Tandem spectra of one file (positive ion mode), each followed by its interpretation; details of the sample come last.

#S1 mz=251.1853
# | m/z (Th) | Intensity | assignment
1 | 234.0041 | 0.05 | 
2 | 167.9939 | 0.57 | 
3 | 149.0838 | 0.21 | 
4 | 133.0862 | 0.15 | C6H13O3+
5 | 101.0967 | 0.11 | C6H13O+
6 | 89.0603 | 1.00 | C4H9O2+
7 | 85.0291 | 0.04 | C4H5O2+
8 | 83.0863 | 0.06 | C6H11+
9 | 57.0707 | 0.13 | C4H9+
10 | 55.0550 | 0.07 | C4H7+
Interpretation: [M+H]+ of C12H26O5; best candidate, uncertain: Tetraethyleneglycol monobutyl ether, CCCCOCCOCCOCCOCCO. Class: Organooxygen compounds. Estimated probability 0.67. Observed at 561 s.
Possible structures for C12H26O5 [M+H]+ (probability): Tetraethyleneglycol monobutyl ether, CCCCOCCOCCOCCOCCO, p=67%; something else, p=33%

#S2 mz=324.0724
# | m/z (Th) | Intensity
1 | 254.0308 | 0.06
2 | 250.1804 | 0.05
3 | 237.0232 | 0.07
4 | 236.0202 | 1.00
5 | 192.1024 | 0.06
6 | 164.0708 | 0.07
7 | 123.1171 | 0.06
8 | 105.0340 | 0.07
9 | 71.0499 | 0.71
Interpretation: Small ions: 123.1171 C9H15+, 71.0499 C4H7O+. Tentative formulas, best first: C14H14NO8+ (70% of fragment height). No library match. Observed at 882 s.

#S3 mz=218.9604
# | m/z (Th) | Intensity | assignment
1 | 218.9606 | 0.27 | C7H7O2S3+ precursor
2 | 200.9500 | 0.16 | C7H5OS3+
3 | 176.9500 | 0.12 | C5H5OS3+
4 | 174.9885 | 0.05 | C6H7O2S2+
5 | 158.9935 | 1.00 | C6H7OS2+
6 | 143.0163 | 0.05 | C6H7O2S+
7 | 130.9987 | 0.05 | C5H7S2+
Interpretation: Best ion formula, uncertain: C7H7O2S3+. Estimated probability 0.67. Observed at 1102 s.
Possible structures for C7H6O2S3 [M+H]+ (probability): CC(=O)c1sc(=S)sc1C(C)=O (in silico), p=12%; something else, p=88%

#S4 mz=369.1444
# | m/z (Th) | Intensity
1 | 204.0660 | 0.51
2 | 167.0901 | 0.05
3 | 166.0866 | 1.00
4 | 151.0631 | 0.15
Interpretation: Tentative formulas, best first: C20H21N2O5+ (88% of fragment height). Top candidate: [M+H]+ of C20H20N2O5. If C20H21N2O5+: assigned ions: 204.0660 C11H10NO3+, 166.0866 C9H12NO2+. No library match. Observed at 918 s.

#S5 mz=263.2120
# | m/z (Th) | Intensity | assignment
1 | 263.2121 | 0.10 | C16H27N2O+ precursor
2 | 236.1649 | 0.10 | 
3 | 180.1022 | 0.09 | 
4 | 137.0965 | 0.05 | C9H13O+
5 | 135.0638 | 0.05 | 
6 | 134.0604 | 1.00 | C8H8NO+
7 | 124.0397 | 0.05 | 
8 | 57.0707 | 0.04 | C4H9+
Interpretation: Best ion formula, uncertain: C16H27N2O+. Estimated probability 0.56. Observed at 1464 s.

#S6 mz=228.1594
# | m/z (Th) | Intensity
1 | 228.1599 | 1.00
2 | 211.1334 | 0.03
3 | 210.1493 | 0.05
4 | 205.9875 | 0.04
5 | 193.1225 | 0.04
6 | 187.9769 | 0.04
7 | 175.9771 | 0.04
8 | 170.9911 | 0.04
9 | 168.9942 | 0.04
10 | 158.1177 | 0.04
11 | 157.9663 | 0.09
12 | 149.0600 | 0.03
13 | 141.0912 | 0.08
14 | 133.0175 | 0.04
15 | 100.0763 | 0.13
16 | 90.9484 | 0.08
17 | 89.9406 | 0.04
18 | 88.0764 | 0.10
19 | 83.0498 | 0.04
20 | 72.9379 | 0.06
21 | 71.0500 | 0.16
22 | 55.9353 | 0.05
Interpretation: The ion is C12H22NO3+. Observed at 162 s.

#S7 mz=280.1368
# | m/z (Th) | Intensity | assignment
1 | 199.0620 | 0.05 | 
2 | 198.0587 | 0.65 | C9H12NO2S+
3 | 192.1022 | 0.39 | C11H14NO2+
4 | 165.0787 | 0.04 | 
5 | 149.0235 | 0.05 | 
6 | 83.0862 | 1.00 | C6H11+
7 | 55.0551 | 0.14 | C4H7+
Interpretation: Best ion formula, uncertain: C15H22NO2S+. Estimated probability 0.67. Observed at 1307 s.

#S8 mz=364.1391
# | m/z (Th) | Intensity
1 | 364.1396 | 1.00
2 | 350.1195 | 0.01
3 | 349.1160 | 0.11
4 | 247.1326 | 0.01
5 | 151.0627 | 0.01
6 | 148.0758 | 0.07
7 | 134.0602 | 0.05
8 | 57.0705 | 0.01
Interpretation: Small ions: 151.0627 C6H7N4O+, 57.0705 C4H9+. No confident formula. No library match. Observed at 1223 s.

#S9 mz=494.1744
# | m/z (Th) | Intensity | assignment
1 | 476.1647 | 0.06 | 
2 | 361.1220 | 0.18 | C24H15N3O+•
3 | 344.1148 | 0.11 | 
4 | 343.1116 | 1.00 | C24H13N3+•
5 | 329.0962 | 0.08 | 
6 | 311.0852 | 0.29 | 
7 | 196.0430 | 0.13 | C9H10NO2S+
8 | 192.0660 | 0.07 | C10H10NO3+
9 | 191.0638 | 0.06 | 
10 | 181.0193 | 0.10 | 
11 | 178.0866 | 0.05 | C10H12NO2+
12 | 178.0324 | 0.35 | C9H8NOS+
13 | 164.0171 | 0.06 | C8H6NOS+
14 | 150.0917 | 0.08 | C9H12NO+
15 | 148.0760 | 0.33 | C9H10NO+
16 | 134.0603 | 0.08 | C8H8NO+
Interpretation: Best ion formula, uncertain: C26H28N3O5S+. Estimated probability 0.59. Observed at 1127 s.

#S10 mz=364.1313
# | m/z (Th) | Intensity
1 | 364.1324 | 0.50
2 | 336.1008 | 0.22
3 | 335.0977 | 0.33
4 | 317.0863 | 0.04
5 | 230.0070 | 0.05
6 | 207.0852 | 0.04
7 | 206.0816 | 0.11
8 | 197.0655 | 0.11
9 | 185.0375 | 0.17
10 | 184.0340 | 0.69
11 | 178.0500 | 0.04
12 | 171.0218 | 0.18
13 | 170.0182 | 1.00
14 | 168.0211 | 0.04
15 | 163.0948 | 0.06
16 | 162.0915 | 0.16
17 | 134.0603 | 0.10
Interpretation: Precursor loses C2H4 to 336.1008. Small ions: 134.0603 C8H8NO+. No confident formula. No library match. Observed at 1314 s.

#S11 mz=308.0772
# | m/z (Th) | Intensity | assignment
1 | 308.0784 | 1.00 | C15H18NO2S2+ precursor
2 | 266.0460 | 0.07 | 
3 | 265.0569 | 0.10 | 
4 | 251.0421 | 0.20 | 
5 | 250.0359 | 0.84 | C12H12NOS2+
6 | 218.0636 | 0.05 | C12H12NOS+
7 | 208.0255 | 0.07 | C10H10NS2+
8 | 166.0688 | 0.64 | C9H12NS+
9 | 151.0453 | 0.05 | 
10 | 150.0916 | 0.07 | C9H12NO+
11 | 149.0841 | 0.06 | 
12 | 148.0759 | 0.14 | C9H10NO+
13 | 147.1048 | 0.05 | 
14 | 144.9781 | 0.04 | C5H5OS2+
15 | 120.0811 | 0.04 | C8H10N+
Interpretation: Best ion formula, uncertain: C15H18NO2S2+. Estimated probability 0.66. Observed at 1174 s.

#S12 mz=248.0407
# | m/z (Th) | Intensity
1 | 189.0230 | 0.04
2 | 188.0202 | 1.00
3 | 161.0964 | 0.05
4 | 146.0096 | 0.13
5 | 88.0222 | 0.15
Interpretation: Precursor loses C2H4O2 to 188.0202. Tentative formulas, best first: C8H10NO8+ (49% of fragment height). Top candidate: [M+H]+ of C8H9NO8. If C8H10NO8+: fragment formulas: 188.0202 C6H6NO6+, 146.0096 C4H4NO5+. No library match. Observed at 217 s.

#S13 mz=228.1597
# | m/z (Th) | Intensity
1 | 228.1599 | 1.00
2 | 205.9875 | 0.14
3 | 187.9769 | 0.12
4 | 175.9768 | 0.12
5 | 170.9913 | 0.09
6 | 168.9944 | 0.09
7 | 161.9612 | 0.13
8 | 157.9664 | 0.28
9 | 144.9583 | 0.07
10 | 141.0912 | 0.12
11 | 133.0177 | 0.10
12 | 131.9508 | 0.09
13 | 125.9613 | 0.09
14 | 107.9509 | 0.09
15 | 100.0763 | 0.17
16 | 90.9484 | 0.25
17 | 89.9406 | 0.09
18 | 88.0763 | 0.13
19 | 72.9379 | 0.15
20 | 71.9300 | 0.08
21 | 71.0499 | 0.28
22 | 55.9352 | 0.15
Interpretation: The ion is C12H22NO3+. Observed at 61 s.

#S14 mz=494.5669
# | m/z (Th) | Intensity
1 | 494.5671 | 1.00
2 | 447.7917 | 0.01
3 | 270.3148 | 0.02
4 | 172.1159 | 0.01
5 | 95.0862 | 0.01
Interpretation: Best ion formula, uncertain: C34H72N+. Observed at 47 s.

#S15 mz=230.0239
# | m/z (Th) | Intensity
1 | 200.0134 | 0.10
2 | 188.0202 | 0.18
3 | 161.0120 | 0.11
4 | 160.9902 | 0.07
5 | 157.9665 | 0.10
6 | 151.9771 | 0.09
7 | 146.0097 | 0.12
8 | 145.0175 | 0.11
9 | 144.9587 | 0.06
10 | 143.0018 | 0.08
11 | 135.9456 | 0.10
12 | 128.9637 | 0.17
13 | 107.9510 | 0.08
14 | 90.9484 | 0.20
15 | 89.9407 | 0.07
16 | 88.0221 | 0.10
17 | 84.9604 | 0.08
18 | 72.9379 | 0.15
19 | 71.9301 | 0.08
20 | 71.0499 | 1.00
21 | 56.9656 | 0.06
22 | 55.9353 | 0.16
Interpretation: Reads as inorganic or metal-containing ion. Estimated probability 0.80. Observed at 89 s.

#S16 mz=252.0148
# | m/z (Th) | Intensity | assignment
1 | 252.0149 | 0.32 | C11H10NO2S2+ precursor
2 | 234.0046 | 0.09 | C11H8NOS2+
3 | 167.9939 | 1.00 | C7H6NS2+
4 | 148.0760 | 0.17 | C9H10NO+
5 | 85.0291 | 0.06 | C4H5O2+
6 | 59.0500 | 0.31 | 
Interpretation: Ion C11H10NO2S2+, likely [M+H]+ of C11H9NO2S2; structure open. Estimated probability 0.81. Observed at 470 s.
Possible structures for C11H9NO2S2 [M+H]+ (probability): 4-(1,3-benzothiazol-2-ylsulfanyl)but-2-enoic acid, O=C(O)C=CCSc1nc2ccccc2s1, p=10%; something else, p=90%

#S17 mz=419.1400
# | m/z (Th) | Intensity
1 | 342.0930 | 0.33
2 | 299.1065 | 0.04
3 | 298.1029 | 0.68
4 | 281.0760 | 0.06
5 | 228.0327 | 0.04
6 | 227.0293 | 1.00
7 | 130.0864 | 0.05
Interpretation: Ion C16H21F6N2O4+, likely [M+NH4]+ of C16H17F6NO4; structure open. Observed at 1616 s.

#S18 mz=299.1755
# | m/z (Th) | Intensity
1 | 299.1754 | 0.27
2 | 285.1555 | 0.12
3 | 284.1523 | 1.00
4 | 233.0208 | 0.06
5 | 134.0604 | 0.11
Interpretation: Best ion formula, uncertain: C18H23N2O2+. Observed at 1036 s.

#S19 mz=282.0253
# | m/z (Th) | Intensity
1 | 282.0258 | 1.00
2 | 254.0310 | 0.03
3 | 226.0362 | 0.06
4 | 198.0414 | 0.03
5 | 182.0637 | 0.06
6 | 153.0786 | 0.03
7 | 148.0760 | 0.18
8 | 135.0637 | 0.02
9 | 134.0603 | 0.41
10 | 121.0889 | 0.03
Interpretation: Tentative formulas, best first: C12H12NO3S2+ (75% of fragment height). Top candidate: [M+H]+ of C12H11NO3S2. If C12H12NO3S2+: fragment formulas: 254.0310 C11H12NO2S2+, 226.0362 C10H12NOS2+, 198.0414 C9H12NS2+, 182.0637 C9H12NOS+, 148.0760 C9H10NO+, 134.0603 C8H8NO+. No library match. Observed at 1179 s.

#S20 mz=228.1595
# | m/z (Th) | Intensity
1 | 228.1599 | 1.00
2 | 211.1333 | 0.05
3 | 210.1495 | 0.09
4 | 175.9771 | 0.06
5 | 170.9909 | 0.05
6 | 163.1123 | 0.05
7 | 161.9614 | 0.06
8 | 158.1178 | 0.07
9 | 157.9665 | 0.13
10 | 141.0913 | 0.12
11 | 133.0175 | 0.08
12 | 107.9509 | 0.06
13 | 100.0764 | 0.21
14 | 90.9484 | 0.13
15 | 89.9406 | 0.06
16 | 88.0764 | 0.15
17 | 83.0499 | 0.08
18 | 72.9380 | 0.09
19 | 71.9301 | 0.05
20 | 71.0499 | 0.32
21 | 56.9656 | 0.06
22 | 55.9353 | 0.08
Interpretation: The ion is C12H22NO3+. Observed at 132 s.

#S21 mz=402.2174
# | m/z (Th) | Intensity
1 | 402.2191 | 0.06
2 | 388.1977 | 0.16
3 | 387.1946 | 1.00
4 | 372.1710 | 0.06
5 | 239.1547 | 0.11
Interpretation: No confident formula. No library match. Observed at 662 s.

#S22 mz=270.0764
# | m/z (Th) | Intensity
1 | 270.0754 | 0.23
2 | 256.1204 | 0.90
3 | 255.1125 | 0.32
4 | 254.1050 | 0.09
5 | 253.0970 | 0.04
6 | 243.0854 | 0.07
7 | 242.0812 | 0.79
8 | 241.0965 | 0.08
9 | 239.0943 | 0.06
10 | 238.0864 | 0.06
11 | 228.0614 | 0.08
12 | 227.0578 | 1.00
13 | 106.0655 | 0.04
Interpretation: The ion is C15H12NO4+. Observed at 889 s.

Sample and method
Source given for the study: environmental samples
Method: hydroxyl derivatization
Title: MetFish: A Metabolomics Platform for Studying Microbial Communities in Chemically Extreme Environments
